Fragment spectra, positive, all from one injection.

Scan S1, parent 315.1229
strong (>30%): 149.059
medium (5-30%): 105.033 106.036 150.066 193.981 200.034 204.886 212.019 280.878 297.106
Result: C18H19O5+; most likely C18H18O5 as [M+H]+. No structure assigned. Confidence 0.80. Elutes at 292 s.
Candidates for C18H18O5 [M+H]+, with the chance of each: Diethylene glycol dibenzoate, O=C(OCCOCCOC(=O)c1ccccc1)c1ccccc1: 0.45; other: 0.55
Peak assignments: 149.059 = C9H9O2+; 105.033 = C7H5O+

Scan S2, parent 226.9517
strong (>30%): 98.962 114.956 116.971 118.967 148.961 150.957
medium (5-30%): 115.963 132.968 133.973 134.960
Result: Likely inorganic or metal-containing ion. Confidence 0.80. Elutes at 731 s.

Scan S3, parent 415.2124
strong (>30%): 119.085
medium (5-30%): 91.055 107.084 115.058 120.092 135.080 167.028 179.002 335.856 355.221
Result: Best ion formula, uncertain: C24H31O6+. Confidence 0.80. Elutes at 347 s.
Peak assignments: 135.080 = C9H11O+; 119.085 = C9H11+; 91.055 = C7H7+

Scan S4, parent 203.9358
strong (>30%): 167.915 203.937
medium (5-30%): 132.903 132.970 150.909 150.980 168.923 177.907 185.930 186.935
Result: Likely inorganic or metal-containing ion. Confidence 0.65. Elutes at 751 s.

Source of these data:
Acquired on: maXis
Study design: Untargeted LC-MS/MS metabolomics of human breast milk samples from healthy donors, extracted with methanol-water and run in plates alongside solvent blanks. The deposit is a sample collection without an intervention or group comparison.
Sample metadata: run type: blank; method: positive ESI, C18 RP-UPLC, maXis Impact, methanol blank
